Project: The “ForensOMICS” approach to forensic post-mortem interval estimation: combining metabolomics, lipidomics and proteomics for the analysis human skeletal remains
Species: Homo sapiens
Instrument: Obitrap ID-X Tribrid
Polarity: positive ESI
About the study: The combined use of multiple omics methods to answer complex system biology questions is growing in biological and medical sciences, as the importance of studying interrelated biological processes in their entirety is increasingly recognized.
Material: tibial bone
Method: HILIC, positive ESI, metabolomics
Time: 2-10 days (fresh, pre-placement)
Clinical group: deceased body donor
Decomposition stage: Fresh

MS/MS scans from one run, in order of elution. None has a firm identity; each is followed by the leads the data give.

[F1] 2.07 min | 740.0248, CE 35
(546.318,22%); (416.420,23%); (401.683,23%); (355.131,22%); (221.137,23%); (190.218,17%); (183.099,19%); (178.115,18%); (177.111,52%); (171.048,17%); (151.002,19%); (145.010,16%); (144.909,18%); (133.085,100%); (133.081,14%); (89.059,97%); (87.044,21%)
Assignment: Formula: undetermined. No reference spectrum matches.

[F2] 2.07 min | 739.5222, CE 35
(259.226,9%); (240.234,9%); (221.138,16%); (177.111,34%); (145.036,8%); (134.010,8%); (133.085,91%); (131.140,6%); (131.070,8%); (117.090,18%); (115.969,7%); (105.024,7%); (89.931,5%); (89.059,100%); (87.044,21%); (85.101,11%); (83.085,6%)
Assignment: Formula: undetermined. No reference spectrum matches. The spectrum may be mixed.

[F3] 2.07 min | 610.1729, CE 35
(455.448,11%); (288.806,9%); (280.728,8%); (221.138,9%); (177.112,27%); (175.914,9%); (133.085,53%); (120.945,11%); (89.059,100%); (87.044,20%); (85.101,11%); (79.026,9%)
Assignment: Ranked ion formulas (unconfirmed): C20H37NO18P+ (70% of fragment height); C27H32NO15+ (70% of fragment height). If right, neutral C20H36NO18P, [M+H]+. Under C20H37NO18P+: assigned ions: 221.138 C10H21O5+, 177.112 C8H17O4+, 133.085 C6H13O3+, 89.059 C4H9O2+, 87.044 C4H7O2+, 85.101 C6H13+. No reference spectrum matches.

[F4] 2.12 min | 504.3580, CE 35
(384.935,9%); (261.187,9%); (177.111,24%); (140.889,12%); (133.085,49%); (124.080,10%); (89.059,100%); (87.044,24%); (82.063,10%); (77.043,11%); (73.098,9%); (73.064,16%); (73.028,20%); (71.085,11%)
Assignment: Formula: undetermined. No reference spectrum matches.

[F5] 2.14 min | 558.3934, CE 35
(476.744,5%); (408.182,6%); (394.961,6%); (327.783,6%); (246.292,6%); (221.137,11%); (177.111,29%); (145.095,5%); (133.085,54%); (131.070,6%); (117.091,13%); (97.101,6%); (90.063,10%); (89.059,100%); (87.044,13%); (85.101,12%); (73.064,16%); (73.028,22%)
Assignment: Formula: undetermined. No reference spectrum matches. The spectrum may be mixed.

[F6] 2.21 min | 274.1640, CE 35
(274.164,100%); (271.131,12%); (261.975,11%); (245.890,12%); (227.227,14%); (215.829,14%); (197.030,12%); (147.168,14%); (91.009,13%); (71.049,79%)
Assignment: Composition C13H24NO5+; not identified further. This scan alone may not settle the call.

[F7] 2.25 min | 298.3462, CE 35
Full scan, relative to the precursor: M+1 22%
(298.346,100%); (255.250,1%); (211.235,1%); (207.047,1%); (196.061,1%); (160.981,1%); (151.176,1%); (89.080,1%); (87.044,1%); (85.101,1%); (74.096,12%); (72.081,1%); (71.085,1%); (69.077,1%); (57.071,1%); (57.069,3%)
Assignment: Composition C20H44N+; not identified further. Likely class: Organonitrogen compounds. This scan alone may not settle the call.

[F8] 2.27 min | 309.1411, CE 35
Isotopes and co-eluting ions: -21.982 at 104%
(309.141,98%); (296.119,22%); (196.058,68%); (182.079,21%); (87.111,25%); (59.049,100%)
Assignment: Ion C13H22N2NaO5+, likely [M+Na]+ of C13H22N2O5; structure open. This ion alone may not settle the call.

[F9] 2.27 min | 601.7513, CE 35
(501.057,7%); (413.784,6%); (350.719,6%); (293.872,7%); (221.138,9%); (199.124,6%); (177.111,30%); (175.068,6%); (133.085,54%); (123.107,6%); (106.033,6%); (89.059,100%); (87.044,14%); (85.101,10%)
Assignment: Formula: undetermined. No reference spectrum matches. The spectrum may be mixed.

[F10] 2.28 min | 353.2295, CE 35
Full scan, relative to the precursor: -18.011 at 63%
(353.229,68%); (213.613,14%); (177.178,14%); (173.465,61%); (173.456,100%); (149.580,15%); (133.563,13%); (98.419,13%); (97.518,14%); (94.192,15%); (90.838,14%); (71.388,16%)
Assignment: Ion formula probably C18H34NaO5+. This scan alone may not settle the call. Much of the strong signal is not assigned to this ion.

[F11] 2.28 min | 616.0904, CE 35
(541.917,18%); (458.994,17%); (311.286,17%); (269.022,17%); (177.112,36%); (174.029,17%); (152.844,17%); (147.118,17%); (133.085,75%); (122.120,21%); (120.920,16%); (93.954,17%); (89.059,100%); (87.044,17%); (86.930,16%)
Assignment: Formula: undetermined. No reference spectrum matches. The spectrum may be mixed.

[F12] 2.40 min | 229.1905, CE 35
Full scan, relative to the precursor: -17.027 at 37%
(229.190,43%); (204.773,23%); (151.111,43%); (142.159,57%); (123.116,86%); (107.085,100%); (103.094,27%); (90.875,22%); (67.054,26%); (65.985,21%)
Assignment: Assigned ions: 123.116 C9H15+, 107.085 C8H11+. Ion formula probably C12H25N2O2+.

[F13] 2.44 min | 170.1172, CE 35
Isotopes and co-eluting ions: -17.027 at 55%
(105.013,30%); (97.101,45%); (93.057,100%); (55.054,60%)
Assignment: Peaks explained: 97.101 C7H13+, 55.054 C4H7+. Ion C9H16NO2+, likely [M+H]+ of C9H15NO2; structure open.

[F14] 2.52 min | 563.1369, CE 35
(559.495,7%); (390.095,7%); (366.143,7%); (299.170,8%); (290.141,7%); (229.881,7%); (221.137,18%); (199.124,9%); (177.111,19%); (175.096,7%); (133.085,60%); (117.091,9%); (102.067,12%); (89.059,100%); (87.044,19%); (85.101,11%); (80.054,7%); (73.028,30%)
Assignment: Formula: undetermined. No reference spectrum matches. The spectrum may be mixed.

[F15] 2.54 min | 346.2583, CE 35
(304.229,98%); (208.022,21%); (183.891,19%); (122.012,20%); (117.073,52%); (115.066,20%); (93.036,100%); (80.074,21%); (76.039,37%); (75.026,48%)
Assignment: Composition C18H36NO5+; not identified further. This scan alone may not settle the call. Much of the strong signal is not assigned to this ion. The spectrum may be mixed.

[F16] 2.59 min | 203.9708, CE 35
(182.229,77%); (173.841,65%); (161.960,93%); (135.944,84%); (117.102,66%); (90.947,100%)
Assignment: Reads as inorganic or metal-containing ion.

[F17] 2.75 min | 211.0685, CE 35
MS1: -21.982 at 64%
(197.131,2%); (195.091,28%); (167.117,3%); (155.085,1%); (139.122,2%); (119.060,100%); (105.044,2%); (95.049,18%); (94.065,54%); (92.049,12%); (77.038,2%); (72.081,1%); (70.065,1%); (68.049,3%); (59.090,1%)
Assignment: Ranked ion formulas (unconfirmed): C7H12N2NaO4+ (73% of fragment height). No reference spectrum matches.

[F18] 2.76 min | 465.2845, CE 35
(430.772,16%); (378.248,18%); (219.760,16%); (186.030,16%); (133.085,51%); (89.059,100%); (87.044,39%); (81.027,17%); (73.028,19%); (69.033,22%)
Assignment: Formula: undetermined. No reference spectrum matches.

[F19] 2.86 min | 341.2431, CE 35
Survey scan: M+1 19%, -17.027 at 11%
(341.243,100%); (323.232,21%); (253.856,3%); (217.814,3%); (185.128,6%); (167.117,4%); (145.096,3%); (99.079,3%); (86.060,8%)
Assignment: Losses from the precursor: H2O to 323.232. Ion formula probably C18H33N2O4+. This ion alone may not settle the call.

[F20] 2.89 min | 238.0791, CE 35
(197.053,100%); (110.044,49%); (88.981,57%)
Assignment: Ion formula probably C8H13N3NaO4+. This ion alone may not settle the call. The spectrum may be mixed.

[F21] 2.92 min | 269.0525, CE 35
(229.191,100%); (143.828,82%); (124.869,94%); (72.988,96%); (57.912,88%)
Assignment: Composition C9H14KN2O5+; not identified further. This ion alone may not settle the call. Much of the strong signal is not assigned to this ion.

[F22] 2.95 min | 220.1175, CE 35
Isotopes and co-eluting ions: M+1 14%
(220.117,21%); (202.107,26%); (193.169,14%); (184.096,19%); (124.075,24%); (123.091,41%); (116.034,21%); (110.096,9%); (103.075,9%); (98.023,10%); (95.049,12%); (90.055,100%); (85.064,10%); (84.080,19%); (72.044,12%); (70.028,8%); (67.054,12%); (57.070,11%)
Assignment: Losses from the precursor: H2O to 202.107, 2 H2O to 184.096. Likely pantothenic acid, CC(C)(CO)C(O)C(=O)NCCC(=O)O (C9H17NO5, [M+H]+).
Candidates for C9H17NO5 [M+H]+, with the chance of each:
83% pantothenic acid, CC(C)(CO)C(O)C(=O)NCCC(=O)O
17% none of these

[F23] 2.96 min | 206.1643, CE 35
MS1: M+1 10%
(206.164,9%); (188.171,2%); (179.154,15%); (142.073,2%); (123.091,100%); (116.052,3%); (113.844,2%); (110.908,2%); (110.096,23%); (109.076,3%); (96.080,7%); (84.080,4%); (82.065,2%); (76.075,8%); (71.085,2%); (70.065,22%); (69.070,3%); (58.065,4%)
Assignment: Losses from the precursor: HCN to 179.154. Ion formula probably C12H20N3+. This ion alone may not settle the call.

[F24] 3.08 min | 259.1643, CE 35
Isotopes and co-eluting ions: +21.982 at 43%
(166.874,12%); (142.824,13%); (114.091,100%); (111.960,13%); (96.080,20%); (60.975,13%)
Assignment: Fragment formulas: 114.091 C6H12NO+, 96.080 C6H10N+. Ion formula probably C12H23N2O4+. Likely class: Carboxylic acids and derivatives.

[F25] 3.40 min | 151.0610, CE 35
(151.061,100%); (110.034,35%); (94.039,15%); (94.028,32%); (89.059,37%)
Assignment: Peaks explained: 110.034 C4H4N3O+, 94.039 C4H4N3+, 94.028 C5H4NO+. Composition C6H7N4O+; not identified further. The spectrum may be mixed.
